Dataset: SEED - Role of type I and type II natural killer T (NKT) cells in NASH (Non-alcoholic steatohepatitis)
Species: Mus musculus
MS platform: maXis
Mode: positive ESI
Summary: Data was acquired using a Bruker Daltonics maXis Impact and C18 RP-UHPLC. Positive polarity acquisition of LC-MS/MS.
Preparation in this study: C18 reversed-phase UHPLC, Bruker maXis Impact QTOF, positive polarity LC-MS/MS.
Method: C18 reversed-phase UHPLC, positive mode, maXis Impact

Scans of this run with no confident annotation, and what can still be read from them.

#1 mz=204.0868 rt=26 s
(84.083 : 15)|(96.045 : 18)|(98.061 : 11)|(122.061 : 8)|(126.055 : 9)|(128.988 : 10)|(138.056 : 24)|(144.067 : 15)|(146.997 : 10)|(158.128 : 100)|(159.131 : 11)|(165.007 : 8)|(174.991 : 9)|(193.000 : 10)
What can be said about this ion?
Best ion formula, uncertain: C8H14NO5+. Much of the strong signal is not assigned to this ion.

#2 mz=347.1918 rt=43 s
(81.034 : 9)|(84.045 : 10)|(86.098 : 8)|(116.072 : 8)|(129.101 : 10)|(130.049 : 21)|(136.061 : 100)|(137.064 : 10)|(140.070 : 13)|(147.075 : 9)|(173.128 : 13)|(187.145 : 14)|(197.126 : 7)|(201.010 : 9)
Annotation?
By mass alone: 130.049 C5H8NO3+, 81.034 C5H5O+.

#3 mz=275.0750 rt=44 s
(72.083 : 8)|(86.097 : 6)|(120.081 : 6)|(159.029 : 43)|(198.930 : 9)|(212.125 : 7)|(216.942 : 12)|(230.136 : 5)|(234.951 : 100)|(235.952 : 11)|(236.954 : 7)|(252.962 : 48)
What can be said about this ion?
Likely inorganic or metal-containing ion.

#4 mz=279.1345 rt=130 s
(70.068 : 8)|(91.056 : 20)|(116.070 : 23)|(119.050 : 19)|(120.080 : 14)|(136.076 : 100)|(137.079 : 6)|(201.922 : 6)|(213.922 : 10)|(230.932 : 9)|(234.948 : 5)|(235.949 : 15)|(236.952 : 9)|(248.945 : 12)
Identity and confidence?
[M+H]+ of C14H18N2O4; probably tyrosyl-proline, NC(Cc1ccc(O)cc1)C(=O)N1CCCC1C(=O)O or a near isomer. Class: Carboxylic acids and derivatives. This scan alone may not settle the call.
Annotated peaks: 116.070 C5H10NO2+; 119.050 C8H7O+; 136.076 C8H10NO+
Structure candidates for C14H18N2O4 [M+H]+, most likely first: tyrosyl-proline, NC(Cc1ccc(O)cc1)C(=O)N1CCCC1C(=O)O (88%); none of these (12%)

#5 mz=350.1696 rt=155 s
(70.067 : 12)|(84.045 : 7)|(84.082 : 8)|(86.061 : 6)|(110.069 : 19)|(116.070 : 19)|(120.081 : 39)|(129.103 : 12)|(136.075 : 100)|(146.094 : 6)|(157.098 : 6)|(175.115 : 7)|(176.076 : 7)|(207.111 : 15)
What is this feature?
Tentatively Ala-Tyr-Pro, CC(N)C(=O)NC(Cc1ccc(O)cc1)C(=O)N1CCCC1C(=O)O or a related isomer (C17H23N3O5, [M+H]+).
Annotated peaks: 84.045 C4H6NO+; 86.061 C4H8NO+; 120.081 C8H10N+; 129.103 C6H13N2O+; 136.075 C8H10NO+; 157.098 C7H13N2O2+
Structure candidates for C17H23N3O5 [M+H]+, most likely first: Ala-Tyr-Pro, CC(N)C(=O)NC(Cc1ccc(O)cc1)C(=O)N1CCCC1C(=O)O (26%); Tyr-Ala-Pro, CC(NC(=O)C(N)Cc1ccc(O)cc1)C(=O)N1CCCC1C(=O)O (14%); none of these (60%)

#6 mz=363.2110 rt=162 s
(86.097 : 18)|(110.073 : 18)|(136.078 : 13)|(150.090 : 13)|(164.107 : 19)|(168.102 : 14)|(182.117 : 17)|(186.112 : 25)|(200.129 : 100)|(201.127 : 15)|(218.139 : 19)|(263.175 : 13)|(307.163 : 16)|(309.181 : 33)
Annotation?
Best ion formula, uncertain: C16H31N2O7+. This scan alone may not settle the call.
Annotated peaks: 86.097 C5H12N+; 150.090 C9H12NO+; 164.107 C10H14NO+; 168.102 C9H14NO2+; 182.117 C10H16NO2+; 186.112 C9H16NO3+; 200.129 C10H18NO3+; 201.127 C14H17O+; 218.139 C10H20NO4+; 263.175 C15H23N2O2+; 309.181 C16H25N2O4+ (3 H2O lost)

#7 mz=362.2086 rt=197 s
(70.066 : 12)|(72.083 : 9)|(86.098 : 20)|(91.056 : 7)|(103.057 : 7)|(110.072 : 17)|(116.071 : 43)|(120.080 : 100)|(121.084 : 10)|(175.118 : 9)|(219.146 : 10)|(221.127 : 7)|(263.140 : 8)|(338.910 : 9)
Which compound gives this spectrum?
Likely formula C19H27N3O4 ([M+H]+, ion C19H28N3O4+). This scan alone may not settle the call.
Annotated peaks: 110.072 C5H8N3+; 116.071 C5H10NO2+; 120.080 C8H10N+

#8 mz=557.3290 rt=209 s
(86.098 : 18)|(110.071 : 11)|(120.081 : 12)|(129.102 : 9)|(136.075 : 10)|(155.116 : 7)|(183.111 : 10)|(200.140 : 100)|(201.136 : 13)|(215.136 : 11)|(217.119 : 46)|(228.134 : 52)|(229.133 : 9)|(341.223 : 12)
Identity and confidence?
Likely formula C25H44N6O8 ([M+H]+, ion C25H45N6O8+).
Annotated peaks: 110.071 C5H8N3+; 120.081 C8H10N+; 129.102 C6H13N2O+; 136.075 C6H8N4+•; 200.140 C9H18N3O2+; 228.134 C10H18N3O3+; 229.133 C14H17N2O+

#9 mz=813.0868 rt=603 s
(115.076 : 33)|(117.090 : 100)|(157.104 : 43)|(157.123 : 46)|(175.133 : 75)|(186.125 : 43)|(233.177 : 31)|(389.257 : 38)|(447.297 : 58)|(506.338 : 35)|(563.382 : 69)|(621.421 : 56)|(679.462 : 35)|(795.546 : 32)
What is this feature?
By mass alone: 157.123 C9H17O2+, 115.076 C6H11O2+.
